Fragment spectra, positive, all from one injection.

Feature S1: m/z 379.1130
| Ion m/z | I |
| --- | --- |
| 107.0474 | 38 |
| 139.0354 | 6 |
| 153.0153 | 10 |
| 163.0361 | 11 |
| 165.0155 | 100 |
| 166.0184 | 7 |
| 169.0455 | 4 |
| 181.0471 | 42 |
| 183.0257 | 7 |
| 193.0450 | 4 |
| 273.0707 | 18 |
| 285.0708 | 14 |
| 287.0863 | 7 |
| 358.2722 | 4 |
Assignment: Ion C22H19O6+, likely [M+H]+ of C22H18O6; structure open. This scan alone may not settle the call. Estimated probability 0.73. Retention 331 s.
Chance of each structure for C22H18O6 [M+H]+: 0.10 Phelligrin A, O=C1CC(c2ccc(O)cc2)Oc2cc(O)c(Cc3ccccc3O)c(O)c21 | 0.03 O=C1CC(c2ccc(O)cc2)Oc2c(Cc3ccccc3O)c(O)cc(O)c21 (in silico) | 0.87 not listed

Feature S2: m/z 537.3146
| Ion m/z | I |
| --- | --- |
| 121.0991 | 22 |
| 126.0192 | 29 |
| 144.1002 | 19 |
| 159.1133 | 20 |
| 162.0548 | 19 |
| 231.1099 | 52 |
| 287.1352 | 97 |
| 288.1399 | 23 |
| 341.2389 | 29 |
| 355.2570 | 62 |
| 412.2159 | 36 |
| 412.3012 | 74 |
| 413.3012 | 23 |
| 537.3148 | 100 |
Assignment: Ion C25H49N2O8S+, likely [M+H]+ of C25H48N2O8S; structure open. Class: Fatty Acyls. This scan alone may not settle the call. Estimated probability 0.86. Retention 285 s.
Chance of each structure for C25H48N2O8S [M+H]+: 0.18 C[N+](C)(C)CC(CC(=O)[O-])OC(=O)CCCCCCCCCCCCCCC(=O)NCCS(=O)(=O)O (in silico) | 0.82 not listed

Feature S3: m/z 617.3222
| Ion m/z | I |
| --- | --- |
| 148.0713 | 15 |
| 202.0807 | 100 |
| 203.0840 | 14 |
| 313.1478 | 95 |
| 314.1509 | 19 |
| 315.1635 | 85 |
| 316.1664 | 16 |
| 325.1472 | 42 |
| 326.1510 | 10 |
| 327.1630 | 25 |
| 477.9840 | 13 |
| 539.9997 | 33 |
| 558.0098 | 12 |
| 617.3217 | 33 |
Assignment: [M+Na]+ of C33H44N4O6; best candidate, uncertain: Urobilinogen, CCC1=C(C)C(Cc2[nH]c(Cc3[nH]c(CC4NC(=O)C(C)=C4CC)c(C)c3CCC(=O)O)c(CCC(=O)O)c2C)NC1=O. The selected precursor is its M+2 isotope peak. Estimated probability 0.52. Retention 330 s.

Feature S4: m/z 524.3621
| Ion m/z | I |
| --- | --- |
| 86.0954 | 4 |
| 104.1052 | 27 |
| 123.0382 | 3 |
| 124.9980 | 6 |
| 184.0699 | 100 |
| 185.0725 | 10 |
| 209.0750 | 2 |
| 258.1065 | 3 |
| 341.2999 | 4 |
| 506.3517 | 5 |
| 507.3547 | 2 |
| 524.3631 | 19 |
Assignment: The ion is C26H55NO7P+. Class: Glycerophospholipids. This scan alone may not settle the call. Estimated probability 0.98. Retention 438 s.

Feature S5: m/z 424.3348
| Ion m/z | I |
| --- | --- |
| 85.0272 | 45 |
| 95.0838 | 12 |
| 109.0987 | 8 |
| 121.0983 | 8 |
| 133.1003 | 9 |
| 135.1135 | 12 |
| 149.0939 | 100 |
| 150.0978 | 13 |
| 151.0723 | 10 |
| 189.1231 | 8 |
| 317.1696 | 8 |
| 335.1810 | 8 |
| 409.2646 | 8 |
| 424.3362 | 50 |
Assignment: Likely the lipid CAR 18:2 (C25H46NO4, [M]+). This scan alone may not settle the call. Estimated probability 0.72. Retention 397 s.

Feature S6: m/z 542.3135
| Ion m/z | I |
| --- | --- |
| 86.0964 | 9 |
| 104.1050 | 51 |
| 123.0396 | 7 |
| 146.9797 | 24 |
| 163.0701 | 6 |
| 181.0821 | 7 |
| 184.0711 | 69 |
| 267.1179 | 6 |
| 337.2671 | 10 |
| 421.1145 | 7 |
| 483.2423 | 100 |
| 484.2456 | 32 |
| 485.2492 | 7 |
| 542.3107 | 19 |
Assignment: Mass differences fit C3H9N to 483.2423. Likely the lipid LPC 18:2 (C26H50NO7P, [M+Na]+). Estimated probability 0.77. Retention 386 s.

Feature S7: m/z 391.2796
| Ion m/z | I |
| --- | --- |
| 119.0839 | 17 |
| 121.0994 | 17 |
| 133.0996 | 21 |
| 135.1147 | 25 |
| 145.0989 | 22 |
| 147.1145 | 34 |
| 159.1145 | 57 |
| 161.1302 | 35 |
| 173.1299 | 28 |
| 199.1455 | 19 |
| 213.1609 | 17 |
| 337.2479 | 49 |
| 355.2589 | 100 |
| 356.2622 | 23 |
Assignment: Mass differences fit 2 H2O to 355.2589, 3 H2O to 337.2479. Ion C24H39O4+, likely [M+H]+ of C24H38O4; structure open. Class: Steroids and steroid derivatives. This scan alone may not settle the call. Estimated probability 0.76. Retention 298 s.
Chance of each structure: 0.14 CC(CCC(=O)O)C1CCC2C3CC(=O)C4CC(O)CCC4(C)C3CCC12C as [M+H]+ | 0.06 3beta,7beta-Dihydroxychol-5-en-24-oic Acid, CC(CCC(=O)O)C1CCC2C3C(O)C=C4CC(O)CCC4(C)C3CCC12C as [M+H]+ | 0.04 Muricholic acid, CC(CCC(=O)O)C1CCC2C3C(O)C(O)C4CC(O)CCC4(C)C3CCC12C as [M+H-H2O]+ | 0.03 12alpha-hydroxy-3-oxo-5beta-cholan-24-oate, CC(CCC(=O)O)C1CCC2C3CCC4CC(=O)CCC4(C)C3CC(O)C12C as [M+H]+ | 0.73 not listed

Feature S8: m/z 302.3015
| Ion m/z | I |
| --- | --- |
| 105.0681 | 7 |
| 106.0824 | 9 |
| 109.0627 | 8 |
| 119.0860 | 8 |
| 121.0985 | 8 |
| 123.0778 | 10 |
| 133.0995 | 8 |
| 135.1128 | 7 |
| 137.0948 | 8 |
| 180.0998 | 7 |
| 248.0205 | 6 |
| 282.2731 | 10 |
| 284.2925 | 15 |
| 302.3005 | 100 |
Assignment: Mass differences fit H2O to 284.2925. The ion is C18H40NO2+. This scan alone may not settle the call. Retention 358 s.

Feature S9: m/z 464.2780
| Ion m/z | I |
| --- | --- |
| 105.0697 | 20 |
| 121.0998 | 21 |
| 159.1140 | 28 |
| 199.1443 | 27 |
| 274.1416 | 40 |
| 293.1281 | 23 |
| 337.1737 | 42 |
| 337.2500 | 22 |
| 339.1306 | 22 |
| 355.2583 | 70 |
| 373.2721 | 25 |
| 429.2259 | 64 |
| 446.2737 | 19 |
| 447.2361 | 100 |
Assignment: No formula scored well. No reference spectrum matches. Retention 305 s.

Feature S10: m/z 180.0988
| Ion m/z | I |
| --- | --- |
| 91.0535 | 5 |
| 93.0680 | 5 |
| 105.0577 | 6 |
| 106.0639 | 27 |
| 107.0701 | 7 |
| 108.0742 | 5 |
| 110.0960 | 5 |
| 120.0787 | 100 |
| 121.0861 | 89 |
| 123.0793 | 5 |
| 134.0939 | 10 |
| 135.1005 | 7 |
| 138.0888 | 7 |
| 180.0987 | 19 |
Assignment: Mass differences fit CH2O2 to 134.0939, C2H4O2 to 120.0787. Tentative composition C10H14NO2+. This scan alone may not settle the call. Estimated probability 0.60. Retention 327 s.

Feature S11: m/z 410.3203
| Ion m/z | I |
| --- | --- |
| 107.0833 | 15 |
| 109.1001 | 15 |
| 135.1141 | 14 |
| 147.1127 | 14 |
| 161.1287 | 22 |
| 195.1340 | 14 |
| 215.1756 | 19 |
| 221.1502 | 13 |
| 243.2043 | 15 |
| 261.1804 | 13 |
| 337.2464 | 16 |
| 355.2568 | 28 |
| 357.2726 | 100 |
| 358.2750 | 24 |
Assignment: The ion is C24H44NO4+. This scan alone may not settle the call. Some main peaks are unassigned, so the spectrum may be mixed. Retention 366 s.

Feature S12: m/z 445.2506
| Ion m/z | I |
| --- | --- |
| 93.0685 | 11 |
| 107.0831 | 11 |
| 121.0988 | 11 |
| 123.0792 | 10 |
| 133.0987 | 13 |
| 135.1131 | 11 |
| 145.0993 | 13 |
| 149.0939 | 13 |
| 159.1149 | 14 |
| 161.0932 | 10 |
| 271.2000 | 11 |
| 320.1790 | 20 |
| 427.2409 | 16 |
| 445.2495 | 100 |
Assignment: Mass differences fit H2O to 427.2409. Ion C24H38NaO6+, likely [M+Na]+ of C24H38O6; structure open. This scan alone may not settle the call. Estimated probability 0.85. Retention 316 s.

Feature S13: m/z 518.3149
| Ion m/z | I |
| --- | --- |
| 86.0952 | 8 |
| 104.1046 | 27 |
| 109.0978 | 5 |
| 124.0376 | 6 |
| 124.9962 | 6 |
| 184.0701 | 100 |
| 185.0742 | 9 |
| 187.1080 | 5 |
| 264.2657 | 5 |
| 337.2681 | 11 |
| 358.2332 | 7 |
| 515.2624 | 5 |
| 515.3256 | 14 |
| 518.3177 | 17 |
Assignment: Tentatively the lipid LPC 18:3 (C26H48NO7P, [M+H]+). This scan alone may not settle the call. Estimated probability 0.51. Retention 368 s.

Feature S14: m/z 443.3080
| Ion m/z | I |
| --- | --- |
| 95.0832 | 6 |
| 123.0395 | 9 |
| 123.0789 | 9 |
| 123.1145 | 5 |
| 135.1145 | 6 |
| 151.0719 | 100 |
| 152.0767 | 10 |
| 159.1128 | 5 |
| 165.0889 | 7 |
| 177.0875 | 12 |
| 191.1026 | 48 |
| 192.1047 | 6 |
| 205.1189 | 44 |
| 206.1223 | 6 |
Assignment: Tentative composition C28H43O4+. This scan alone may not settle the call. Some main peaks are unassigned, so the spectrum may be mixed. Retention 467 s.

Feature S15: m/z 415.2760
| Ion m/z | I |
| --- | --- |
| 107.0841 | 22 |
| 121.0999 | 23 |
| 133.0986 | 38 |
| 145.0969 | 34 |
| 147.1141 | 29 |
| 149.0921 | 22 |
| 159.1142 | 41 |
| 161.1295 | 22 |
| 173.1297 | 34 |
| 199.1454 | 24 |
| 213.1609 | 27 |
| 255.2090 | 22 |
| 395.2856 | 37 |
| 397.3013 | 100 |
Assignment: The ion is C24H40NaO4+. Class: Steroids and steroid derivatives. Estimated probability 1.00. Retention 368 s.

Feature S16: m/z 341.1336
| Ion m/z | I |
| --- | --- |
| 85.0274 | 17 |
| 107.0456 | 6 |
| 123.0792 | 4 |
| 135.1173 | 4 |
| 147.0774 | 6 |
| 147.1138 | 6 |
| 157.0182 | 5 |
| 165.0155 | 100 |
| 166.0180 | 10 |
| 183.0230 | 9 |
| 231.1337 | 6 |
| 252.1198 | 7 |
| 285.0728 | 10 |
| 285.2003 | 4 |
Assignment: Mass differences fit C4H8 to 285.0728. [M+H]+ of C20H20O5; best candidate, uncertain: 8-Prenylnaringenin, CC(C)=CCc1c(O)cc(O)c2c1OC(c1ccc(O)cc1)CC2=O. Estimated probability 0.58. Retention 339 s.
Chance of each structure for C20H20O5 [M+H]+: 0.58 8-Prenylnaringenin, CC(C)=CCc1c(O)cc(O)c2c1OC(c1ccc(O)cc1)CC2=O | 0.04 6-Prenylnaringenin, CC(C)=CCc1c(O)cc2c(c1O)C(=O)CC(c1ccc(O)cc1)O2 | 0.38 not listed

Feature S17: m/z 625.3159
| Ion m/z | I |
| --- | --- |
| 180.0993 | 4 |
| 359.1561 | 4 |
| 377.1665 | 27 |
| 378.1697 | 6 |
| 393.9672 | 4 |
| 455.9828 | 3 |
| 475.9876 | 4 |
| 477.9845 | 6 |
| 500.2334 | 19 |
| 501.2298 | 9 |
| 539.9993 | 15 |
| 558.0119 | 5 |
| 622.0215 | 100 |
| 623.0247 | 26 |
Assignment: Tentative composition C33H45N4O8+. This spectrum alone may not be enough to confirm it. Some main peaks are unassigned, so the spectrum may be mixed. Retention 278 s.

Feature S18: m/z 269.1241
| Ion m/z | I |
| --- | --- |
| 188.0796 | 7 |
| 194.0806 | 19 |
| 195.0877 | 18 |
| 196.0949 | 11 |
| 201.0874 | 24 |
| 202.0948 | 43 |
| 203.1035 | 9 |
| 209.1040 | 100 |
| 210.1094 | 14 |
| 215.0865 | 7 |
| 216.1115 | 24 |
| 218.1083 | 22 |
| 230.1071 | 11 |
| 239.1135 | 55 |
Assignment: Mass differences fit CH2O to 239.1135, C2H4O2 to 209.1040. No formula scored well. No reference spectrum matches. Retention 436 s.

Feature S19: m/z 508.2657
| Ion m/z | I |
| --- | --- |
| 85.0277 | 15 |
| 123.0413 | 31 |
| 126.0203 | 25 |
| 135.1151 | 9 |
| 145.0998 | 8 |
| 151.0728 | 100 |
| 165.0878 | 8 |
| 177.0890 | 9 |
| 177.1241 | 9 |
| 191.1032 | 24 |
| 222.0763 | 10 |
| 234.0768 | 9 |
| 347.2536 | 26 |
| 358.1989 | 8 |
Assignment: Tentative composition C27H42NO6S+. Estimated probability 0.62. Retention 350 s.
Chance of each structure for C27H41NO6S [M+H]+: 0.13 CC(=CCCC1(C)CCc2cc(O)c(C)c(C)c2O1)CCC=C(C)CCC(=O)NCCS(=O)(=O)O (in silico) | 0.87 not listed

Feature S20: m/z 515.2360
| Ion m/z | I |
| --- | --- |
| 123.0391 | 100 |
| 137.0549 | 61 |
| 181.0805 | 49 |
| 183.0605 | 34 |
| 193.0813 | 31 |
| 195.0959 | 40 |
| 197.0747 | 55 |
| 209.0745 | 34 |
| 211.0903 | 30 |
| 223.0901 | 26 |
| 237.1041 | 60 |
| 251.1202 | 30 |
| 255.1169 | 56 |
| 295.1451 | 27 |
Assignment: No formula scored well. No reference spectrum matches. Retention 695 s.

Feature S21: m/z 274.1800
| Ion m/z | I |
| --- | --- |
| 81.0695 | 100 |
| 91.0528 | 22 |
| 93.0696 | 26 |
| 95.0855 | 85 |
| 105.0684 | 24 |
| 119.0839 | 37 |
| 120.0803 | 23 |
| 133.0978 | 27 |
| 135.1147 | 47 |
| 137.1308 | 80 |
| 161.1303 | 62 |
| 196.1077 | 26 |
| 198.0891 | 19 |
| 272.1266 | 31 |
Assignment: Tentative composition C14H28NO2S+. Estimated probability 0.71. Retention 294 s.

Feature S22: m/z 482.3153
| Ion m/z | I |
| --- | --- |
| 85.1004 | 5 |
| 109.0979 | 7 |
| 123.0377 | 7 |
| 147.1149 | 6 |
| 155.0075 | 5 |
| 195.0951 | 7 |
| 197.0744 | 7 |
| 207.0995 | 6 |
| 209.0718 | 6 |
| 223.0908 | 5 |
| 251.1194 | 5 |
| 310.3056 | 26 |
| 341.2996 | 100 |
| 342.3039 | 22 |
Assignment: Mass differences fit C2H8NO4P to 341.2996. Fragments with one fitting formula: 85.1004 C6H13+. No formula scored well. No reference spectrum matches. Retention 427 s.

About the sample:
Source: Mus musculus
Acquired on: maXis
Preparation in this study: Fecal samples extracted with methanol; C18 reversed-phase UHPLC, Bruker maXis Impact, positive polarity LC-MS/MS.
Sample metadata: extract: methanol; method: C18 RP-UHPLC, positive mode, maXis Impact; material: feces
Title: SEED Mouse Fecal
